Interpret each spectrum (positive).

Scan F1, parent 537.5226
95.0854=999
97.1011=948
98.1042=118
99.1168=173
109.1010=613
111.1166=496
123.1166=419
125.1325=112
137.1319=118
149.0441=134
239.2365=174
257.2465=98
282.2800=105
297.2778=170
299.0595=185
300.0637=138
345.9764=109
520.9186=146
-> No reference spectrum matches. Ranked ion formulas (unconfirmed): C35H69O3+ 0.60. If right, neutral C35H68O3, [M+H]+. If C35H69O3+: peaks explained: 297.2778 C19H37O2+, 257.2465 C16H33O2+, 239.2365 C16H31O+, 137.1319 C10H17+, 125.1325 C9H17+, 123.1166 C9H15+, 111.1166 C8H15+, 109.1010 C8H13+, 99.1168 C7H15+, 97.1011 C7H13+, 95.0854 C7H11+. Elutes at 69.7 min.

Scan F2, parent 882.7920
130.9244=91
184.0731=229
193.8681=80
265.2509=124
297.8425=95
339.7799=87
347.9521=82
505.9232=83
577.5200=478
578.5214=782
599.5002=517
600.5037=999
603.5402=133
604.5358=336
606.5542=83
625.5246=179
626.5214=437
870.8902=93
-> Tentative composition C57H104NO5+. This scan alone may not settle the call. Elutes at 69.1 min.

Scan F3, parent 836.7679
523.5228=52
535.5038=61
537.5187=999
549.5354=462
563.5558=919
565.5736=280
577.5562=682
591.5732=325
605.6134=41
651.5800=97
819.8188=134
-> Tentative composition C52H102NO6+. Elutes at 68.0 min.

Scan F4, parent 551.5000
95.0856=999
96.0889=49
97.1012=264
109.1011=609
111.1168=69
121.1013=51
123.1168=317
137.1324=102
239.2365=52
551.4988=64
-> The ion is C35H67O4+. Class: Glycerolipids. Elutes at 67.8 min.
Fragment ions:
  95.0856 C7H11+
  97.1012 C7H13+
  109.1011 C8H13+
  111.1168 C8H15+
  121.1013 C9H13+
  123.1168 C9H15+
  137.1324 C10H17+
  239.2365 C16H31O+
  551.4988 C35H67O4+ (precursor)

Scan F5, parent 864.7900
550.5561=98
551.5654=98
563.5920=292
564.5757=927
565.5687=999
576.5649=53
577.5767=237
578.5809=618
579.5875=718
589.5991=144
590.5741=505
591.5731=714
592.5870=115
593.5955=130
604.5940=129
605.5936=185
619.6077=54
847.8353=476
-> Tentative composition C54H104NO6+. The selected precursor is its M+2 isotope peak. Elutes at 68.2 min.

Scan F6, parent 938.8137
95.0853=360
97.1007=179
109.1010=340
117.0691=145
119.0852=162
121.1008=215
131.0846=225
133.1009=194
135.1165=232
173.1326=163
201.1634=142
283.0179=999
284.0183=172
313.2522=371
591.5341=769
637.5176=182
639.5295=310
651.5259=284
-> The ion is C60H108NO6+. Class: Glycerolipids. Elutes at 68.1 min.
Fragment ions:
  95.0853 C7H11+
  97.1007 C7H13+
  109.1010 C8H13+
  117.0691 C9H9+
  119.0852 C9H11+
  121.1008 C9H13+
  131.0846 C10H11+
  133.1009 C10H13+
  135.1165 C10H15+
  173.1326 C13H17+
  201.1634 C15H21+
  313.2522 C22H33O+
  591.5341 C38H71O4+
  637.5176 C42H69O4+

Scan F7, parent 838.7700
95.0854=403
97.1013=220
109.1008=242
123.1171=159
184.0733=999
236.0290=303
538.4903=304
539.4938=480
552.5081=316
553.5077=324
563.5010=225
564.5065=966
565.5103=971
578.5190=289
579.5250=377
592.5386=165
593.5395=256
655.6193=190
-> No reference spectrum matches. Formula: undetermined. By mass alone: 123.1171 C9H15+, 109.1008 C8H13+, 97.1013 C7H13+, 95.0854 C7H11+. Elutes at 68.4 min.

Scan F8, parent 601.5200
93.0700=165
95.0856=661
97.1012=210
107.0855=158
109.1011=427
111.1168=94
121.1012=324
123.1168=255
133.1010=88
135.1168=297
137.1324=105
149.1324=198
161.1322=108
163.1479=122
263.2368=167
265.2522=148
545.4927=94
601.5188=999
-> Likely formula C39H70O5 ([M+H-H2O]+, ion C39H69O4+). Elutes at 67.9 min.
Fragment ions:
  93.0700 C7H9+
  95.0856 C7H11+
  97.1012 C7H13+
  107.0855 C8H11+
  109.1011 C8H13+
  111.1168 C8H15+
  121.1012 C9H13+
  123.1168 C9H15+
  133.1010 C10H13+
  135.1168 C10H15+
  137.1324 C10H17+
  149.1324 C11H17+
  161.1322 C12H17+
  163.1479 C12H19+
  263.2368 C18H31O+
  265.2522 C18H33O+
  545.4927 C36H65O3+ (C3H4O lost)
  601.5188 C39H69O4+ (precursor)

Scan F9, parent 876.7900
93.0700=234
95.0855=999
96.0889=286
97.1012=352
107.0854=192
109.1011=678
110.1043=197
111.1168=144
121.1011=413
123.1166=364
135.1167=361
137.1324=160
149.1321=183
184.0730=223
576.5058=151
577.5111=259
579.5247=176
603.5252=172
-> Tentative composition C55H104NO6+. The selected precursor is its M+2 isotope peak. Elutes at 68.1 min.

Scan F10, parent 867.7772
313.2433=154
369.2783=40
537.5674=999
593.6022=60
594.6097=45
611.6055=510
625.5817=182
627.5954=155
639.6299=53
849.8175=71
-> Tentative composition C57H103O5+. This scan alone may not settle the call. Much of the strong signal is not assigned to this ion. Elutes at 69.6 min.

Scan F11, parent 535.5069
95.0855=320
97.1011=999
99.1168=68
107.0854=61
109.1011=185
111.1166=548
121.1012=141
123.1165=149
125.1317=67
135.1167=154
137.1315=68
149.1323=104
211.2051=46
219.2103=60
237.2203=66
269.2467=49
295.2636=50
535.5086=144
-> Tentative composition C35H67O3+. Elutes at 69.9 min.
Fragment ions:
  95.0855 C7H11+
  97.1011 C7H13+
  99.1168 C7H15+
  107.0854 C8H11+
  109.1011 C8H13+
  111.1166 C8H15+
  121.1012 C9H13+
  123.1165 C9H15+
  125.1317 C9H17+
  135.1167 C10H15+
  137.1315 C10H17+
  149.1323 C11H17+
  211.2051 C14H27O+
  219.2103 C16H27+
  237.2203 C16H29O+
  269.2467 C17H33O2+
  295.2636 C19H35O2+
  535.5086 C35H67O3+ (precursor)

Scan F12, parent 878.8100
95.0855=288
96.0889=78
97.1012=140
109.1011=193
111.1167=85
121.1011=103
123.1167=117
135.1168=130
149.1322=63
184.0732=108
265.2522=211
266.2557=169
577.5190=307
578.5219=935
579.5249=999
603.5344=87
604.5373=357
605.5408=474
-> Tentative composition C55H106NO6+. The selected precursor is its M+2 isotope peak. Elutes at 68.6 min.

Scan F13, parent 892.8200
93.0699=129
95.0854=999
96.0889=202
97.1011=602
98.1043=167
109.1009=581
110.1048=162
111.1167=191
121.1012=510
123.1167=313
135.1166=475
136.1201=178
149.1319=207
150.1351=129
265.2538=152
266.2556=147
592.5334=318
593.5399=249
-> Tentative composition C56H108NO6+. The selected precursor is its M+2 isotope peak. Elutes at 69.6 min.

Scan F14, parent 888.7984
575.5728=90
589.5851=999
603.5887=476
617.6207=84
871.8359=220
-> Tentative composition C56H106NO6+. This scan alone may not settle the call. Elutes at 68.0 min.

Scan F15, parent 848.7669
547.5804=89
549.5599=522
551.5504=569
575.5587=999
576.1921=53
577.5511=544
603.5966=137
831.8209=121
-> The ion is C53H102NO6+. This scan alone may not settle the call. Elutes at 68.1 min.

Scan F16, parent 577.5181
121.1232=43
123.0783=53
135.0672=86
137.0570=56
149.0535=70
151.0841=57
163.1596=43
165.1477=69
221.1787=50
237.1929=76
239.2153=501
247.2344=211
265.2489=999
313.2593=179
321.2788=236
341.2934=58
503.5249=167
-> The ion is C37H69O4+. This scan alone may not settle the call. Much of the strong signal is not assigned to this ion. Elutes at 68.5 min.

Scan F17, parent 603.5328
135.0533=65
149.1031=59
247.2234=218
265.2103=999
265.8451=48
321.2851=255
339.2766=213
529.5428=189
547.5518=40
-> Tentative composition C39H71O4+. This scan alone may not settle the call. Much of the strong signal is not assigned to this ion. Elutes at 68.6 min.

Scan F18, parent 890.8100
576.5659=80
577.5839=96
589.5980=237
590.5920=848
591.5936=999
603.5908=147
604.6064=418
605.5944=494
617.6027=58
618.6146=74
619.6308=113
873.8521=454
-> Tentative composition C56H106NO6+. The selected precursor is its M+2 isotope peak. Elutes at 68.2 min.

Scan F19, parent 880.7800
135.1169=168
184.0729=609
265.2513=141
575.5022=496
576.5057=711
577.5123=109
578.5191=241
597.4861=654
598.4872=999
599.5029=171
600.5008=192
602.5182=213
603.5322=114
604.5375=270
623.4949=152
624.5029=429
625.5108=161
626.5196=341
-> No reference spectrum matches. Formula: undetermined. By mass alone: 135.1169 C10H15+. Elutes at 67.7 min.

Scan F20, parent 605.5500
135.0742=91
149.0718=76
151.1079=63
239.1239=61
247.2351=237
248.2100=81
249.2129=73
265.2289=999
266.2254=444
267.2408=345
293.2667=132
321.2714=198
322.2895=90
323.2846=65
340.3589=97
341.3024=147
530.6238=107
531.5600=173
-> The ion is C39H73O4+. This scan alone may not settle the call. Elutes at 69.0 min.

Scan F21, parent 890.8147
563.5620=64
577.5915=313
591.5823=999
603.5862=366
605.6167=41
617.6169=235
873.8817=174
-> Tentative composition C56H108NO6+. This scan alone may not settle the call. Elutes at 69.3 min.

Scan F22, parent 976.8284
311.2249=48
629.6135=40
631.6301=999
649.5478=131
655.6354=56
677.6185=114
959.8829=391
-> The ion is C63H110NO6+. This scan alone may not settle the call. Elutes at 68.1 min.

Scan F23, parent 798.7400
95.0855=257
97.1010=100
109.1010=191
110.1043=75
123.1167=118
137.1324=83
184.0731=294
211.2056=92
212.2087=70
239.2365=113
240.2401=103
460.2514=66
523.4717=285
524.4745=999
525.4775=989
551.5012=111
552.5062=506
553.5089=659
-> Tentative composition C49H98NO6+. The selected precursor is its M+2 isotope peak. Elutes at 68.0 min.

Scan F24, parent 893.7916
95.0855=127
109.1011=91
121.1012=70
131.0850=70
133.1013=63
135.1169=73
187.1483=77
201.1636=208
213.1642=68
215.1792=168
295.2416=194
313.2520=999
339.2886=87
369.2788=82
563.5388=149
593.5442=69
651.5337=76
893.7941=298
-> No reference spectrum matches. Formula: undetermined. By mass alone: 135.1169 C10H15+, 133.1013 C10H13+, 131.0850 C10H11+, 121.1012 C9H13+, 109.1011 C8H13+, 95.0855 C7H11+. Elutes at 69.5 min.

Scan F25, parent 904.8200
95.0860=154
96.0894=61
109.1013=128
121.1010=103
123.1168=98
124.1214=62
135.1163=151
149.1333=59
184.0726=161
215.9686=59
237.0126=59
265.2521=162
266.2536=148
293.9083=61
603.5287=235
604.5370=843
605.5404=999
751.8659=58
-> The ion is C57H108NO6+. The selected precursor is its M+2 isotope peak. Elutes at 68.5 min.

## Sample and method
Source: Homo sapiens
Mass spectrometer: LTQ Orbitrap Velos
Preparation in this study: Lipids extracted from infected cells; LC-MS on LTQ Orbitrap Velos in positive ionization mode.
Time: 36 h post-infection
Treatment: icSARS-CoV infection
Method: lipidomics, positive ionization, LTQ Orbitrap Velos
Material: cells
Strain: 2B4
Dose: MOI 5
Title: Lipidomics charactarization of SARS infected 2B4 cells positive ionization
